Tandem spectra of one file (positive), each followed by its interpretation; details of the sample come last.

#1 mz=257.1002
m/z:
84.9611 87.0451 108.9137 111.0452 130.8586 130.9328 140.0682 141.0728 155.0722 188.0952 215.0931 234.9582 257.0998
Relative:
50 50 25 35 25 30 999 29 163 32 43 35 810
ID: Ion formula C10H18NaO6+; adduct and structure open. This ion alone may not settle the call. Observed at 225 s.

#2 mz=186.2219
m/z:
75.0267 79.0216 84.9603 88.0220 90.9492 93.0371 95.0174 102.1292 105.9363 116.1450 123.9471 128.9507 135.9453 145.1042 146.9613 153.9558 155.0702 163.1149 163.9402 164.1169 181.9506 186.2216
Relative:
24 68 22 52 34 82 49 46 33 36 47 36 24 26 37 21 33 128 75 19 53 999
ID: Ion formula probably C12H28N+. May be an in-source fragment. Observed at 225 s.

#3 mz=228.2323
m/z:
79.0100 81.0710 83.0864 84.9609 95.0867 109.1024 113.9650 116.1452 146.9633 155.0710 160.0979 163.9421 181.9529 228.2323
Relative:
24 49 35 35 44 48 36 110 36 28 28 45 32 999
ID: C14H30NO+; most likely C14H29NO as [M+H]+. No structure assigned. Estimated probability 0.80. Observed at 229 s.

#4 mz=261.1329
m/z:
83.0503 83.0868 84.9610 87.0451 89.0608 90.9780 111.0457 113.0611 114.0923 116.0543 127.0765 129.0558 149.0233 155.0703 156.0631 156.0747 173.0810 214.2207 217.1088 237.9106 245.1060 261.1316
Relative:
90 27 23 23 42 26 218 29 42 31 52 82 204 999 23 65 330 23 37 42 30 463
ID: Probably not a sample metabolite as such: magnesium adduct ion, MgC12H19N3O2+. Estimated probability 0.65. Observed at 235 s.

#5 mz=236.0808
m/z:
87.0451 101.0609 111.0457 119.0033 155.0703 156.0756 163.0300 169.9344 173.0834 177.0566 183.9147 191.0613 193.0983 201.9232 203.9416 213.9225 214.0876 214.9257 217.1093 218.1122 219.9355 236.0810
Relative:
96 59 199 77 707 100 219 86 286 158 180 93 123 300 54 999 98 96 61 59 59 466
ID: Small ions: 111.0457 C6H7O2+, 101.0609 C5H9O2+, 87.0451 C4H7O2+. Formula: undetermined. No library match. Observed at 233 s.

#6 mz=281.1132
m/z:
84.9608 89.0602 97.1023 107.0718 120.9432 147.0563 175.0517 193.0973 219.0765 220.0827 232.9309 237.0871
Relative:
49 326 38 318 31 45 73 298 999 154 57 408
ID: Small ions: 89.0602 C4H9O2+. Commonly read as 89.0602 (polyethylene glycol unit), though other structures fit. Candidate ion formulas, none certain: C13H17N2O5+ (80% of fragment height). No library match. Observed at 223 s.

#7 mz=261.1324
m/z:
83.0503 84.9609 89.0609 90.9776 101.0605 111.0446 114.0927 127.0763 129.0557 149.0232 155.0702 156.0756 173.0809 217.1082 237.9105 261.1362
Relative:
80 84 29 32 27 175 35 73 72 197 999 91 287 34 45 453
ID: Probably not a sample metabolite as such: magnesium adduct ion, MgC12H19N3O2+. Estimated probability 0.65. Observed at 224 s.

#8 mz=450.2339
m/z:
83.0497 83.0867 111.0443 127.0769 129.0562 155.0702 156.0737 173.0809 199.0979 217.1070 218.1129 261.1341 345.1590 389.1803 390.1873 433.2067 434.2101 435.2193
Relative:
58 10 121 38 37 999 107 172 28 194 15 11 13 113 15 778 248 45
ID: Precursor loses NH3 to 433.2067. Likely 1,4,7,14,17,20-hexaoxacyclohexacosane-8,13,21,26-tetrone, O=C1CCCCC(=O)OCCOCCOC(=O)CCCCC(=O)OCCOCCO1 (C20H32O10, [M+NH4]+). Likely class: Carboxylic acids and derivatives. Estimated probability 0.74. Observed at 228 s.
Candidates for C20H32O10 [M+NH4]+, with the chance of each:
  1,4,7,14,17,20-hexaoxacyclohexacosane-8,13,21,26-tetrone, O=C1CCCCC(=O)OCCOCCOC(=O)CCCCC(=O)OCCOCCO1 74%
  something else 26%

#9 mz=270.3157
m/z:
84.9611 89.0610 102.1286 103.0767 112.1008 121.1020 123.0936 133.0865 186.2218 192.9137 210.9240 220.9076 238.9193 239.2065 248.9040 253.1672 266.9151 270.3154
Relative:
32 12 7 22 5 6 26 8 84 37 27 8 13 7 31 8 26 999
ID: Ion formula probably C18H40N+. This scan alone may not settle the call. Observed at 225 s.

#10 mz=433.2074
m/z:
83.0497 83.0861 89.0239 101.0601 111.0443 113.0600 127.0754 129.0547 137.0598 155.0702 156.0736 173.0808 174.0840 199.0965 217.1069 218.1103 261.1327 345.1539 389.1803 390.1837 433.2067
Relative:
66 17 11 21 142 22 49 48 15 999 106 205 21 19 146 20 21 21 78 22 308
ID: Tentatively 1,4,7,14,17,20-hexaoxacyclohexacosane-8,13,21,26-tetrone, O=C1CCCCC(=O)OCCOCCOC(=O)CCCCC(=O)OCCOCCO1 (C20H32O10, [M+H]+). Estimated probability 0.67. Observed at 233 s.
Candidates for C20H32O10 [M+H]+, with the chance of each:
  1,4,7,14,17,20-hexaoxacyclohexacosane-8,13,21,26-tetrone, O=C1CCCCC(=O)OCCOCCOC(=O)CCCCC(=O)OCCOCCO1 67%
  something else 33%

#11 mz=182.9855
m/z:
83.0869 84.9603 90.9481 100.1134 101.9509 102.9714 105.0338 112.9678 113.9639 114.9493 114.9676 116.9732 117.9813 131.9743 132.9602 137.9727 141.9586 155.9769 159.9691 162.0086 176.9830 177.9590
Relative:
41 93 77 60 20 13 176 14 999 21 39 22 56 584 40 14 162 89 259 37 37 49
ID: Reads as inorganic or metal-containing ion. Estimated probability 0.80. Observed at 226 s.

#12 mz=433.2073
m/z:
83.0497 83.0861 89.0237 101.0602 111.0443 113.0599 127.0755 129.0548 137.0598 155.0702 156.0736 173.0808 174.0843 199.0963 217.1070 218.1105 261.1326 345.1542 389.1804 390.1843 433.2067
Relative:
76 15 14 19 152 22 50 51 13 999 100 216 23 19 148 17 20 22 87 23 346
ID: Tentatively 1,4,7,14,17,20-hexaoxacyclohexacosane-8,13,21,26-tetrone, O=C1CCCCC(=O)OCCOCCOC(=O)CCCCC(=O)OCCOCCO1 (C20H32O10, [M+H]+). Likely class: Carboxylic acids and derivatives. Estimated probability 0.67. Observed at 228 s.
Candidates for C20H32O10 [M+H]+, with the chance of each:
  1,4,7,14,17,20-hexaoxacyclohexacosane-8,13,21,26-tetrone, O=C1CCCCC(=O)OCCOCCOC(=O)CCCCC(=O)OCCOCCO1 67%
  something else 33%

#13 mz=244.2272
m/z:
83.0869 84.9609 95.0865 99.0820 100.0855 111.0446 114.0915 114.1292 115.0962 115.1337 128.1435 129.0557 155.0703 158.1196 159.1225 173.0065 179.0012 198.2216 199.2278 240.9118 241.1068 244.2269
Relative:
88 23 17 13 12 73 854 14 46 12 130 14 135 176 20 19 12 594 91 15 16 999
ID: Precursor loses CH2O2 to 198.2216. C14H30NO2+; most likely C14H29NO2 as [M+H]+. No structure assigned. This scan alone may not settle the call. Estimated probability 0.85. Observed at 224 s.

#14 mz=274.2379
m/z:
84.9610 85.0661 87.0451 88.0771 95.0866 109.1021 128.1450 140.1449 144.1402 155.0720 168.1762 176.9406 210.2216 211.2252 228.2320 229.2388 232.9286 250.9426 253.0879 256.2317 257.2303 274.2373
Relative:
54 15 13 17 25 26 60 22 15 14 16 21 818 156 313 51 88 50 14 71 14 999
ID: Precursor loses CH2O2 to 228.2320, CH2O2 + H2O to 210.2216. C15H32NO3+; most likely C15H31NO3 as [M+H]+. No structure assigned. This scan alone may not settle the call. Estimated probability 0.71. Observed at 223 s.

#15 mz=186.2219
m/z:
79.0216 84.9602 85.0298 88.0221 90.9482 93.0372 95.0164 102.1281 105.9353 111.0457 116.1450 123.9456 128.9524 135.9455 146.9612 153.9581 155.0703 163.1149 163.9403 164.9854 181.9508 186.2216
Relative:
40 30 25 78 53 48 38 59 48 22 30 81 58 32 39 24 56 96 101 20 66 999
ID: Ion formula probably C12H28N+. May be an in-source fragment. Observed at 236 s.

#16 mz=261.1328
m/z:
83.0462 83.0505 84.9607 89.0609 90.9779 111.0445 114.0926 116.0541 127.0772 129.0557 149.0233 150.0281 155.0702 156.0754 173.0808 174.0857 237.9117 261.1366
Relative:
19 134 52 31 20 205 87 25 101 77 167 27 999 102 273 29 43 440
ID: Probably not a sample metabolite as such: magnesium adduct ion, MgC12H19N3O2+. Estimated probability 0.65. Observed at 229 s.

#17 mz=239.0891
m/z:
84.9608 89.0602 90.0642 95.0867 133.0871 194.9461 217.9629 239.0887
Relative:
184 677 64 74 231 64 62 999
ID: Tentatively Lactone G (AA-DEG), O=C1CCCCC(=O)OCCOCCO1 (C10H16O5, [M+Na]+). This ion alone may not settle the call. Estimated probability 0.58. Observed at 235 s.

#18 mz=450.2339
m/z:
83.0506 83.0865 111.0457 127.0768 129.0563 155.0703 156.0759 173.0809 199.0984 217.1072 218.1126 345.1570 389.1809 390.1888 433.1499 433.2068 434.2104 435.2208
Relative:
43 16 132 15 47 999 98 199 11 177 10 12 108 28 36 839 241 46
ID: Precursor loses NH3 to 433.2068. Likely 1,4,7,14,17,20-hexaoxacyclohexacosane-8,13,21,26-tetrone, O=C1CCCCC(=O)OCCOCCOC(=O)CCCCC(=O)OCCOCCO1 (C20H32O10, [M+NH4]+). Estimated probability 0.74. Observed at 233 s.
Candidates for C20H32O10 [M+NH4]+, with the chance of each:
  1,4,7,14,17,20-hexaoxacyclohexacosane-8,13,21,26-tetrone, O=C1CCCCC(=O)OCCOCCOC(=O)CCCCC(=O)OCCOCCO1 74%
  something else 26%

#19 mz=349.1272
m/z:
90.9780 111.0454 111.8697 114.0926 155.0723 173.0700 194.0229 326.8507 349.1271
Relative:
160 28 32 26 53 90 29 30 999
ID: Small ions: 114.0926 C6H12NO+, 111.0454 C6H7O2+. Formula: undetermined. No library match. Observed at 237 s.

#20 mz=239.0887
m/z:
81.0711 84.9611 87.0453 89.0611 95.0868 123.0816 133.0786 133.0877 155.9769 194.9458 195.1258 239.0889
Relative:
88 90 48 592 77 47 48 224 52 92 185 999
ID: Tentatively Lactone G (AA-DEG), O=C1CCCCC(=O)OCCOCCO1 (C10H16O5, [M+Na]+). This ion alone may not settle the call. Estimated probability 0.56. Observed at 229 s.

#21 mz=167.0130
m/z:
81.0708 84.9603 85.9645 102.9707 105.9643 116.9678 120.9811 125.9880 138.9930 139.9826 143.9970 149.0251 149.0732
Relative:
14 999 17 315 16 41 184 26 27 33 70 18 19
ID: Reads as inorganic or metal-containing ion. Estimated probability 0.80. Observed at 232 s.

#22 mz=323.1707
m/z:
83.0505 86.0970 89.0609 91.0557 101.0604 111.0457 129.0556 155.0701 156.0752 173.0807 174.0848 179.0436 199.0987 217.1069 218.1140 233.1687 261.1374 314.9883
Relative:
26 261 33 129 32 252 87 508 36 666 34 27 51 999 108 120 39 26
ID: Small ions: 111.0457 C6H7O2+, 91.0557 C7H7+, 86.0970 C5H12N+. Commonly read as 86.0970 (leucine or isoleucine immonium), though other structures fit. Formula: undetermined. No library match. Observed at 224 s.

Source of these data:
Organism or sample type: Homo sapiens
Instrument: Q Exactive
Preparation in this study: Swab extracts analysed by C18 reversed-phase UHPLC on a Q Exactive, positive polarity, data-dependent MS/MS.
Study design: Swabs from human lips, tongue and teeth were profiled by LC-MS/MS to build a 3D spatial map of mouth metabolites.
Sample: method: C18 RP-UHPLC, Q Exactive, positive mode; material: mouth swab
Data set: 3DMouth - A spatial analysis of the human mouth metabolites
Tags: Human, Swab, Mouth, Teeth
MassIVE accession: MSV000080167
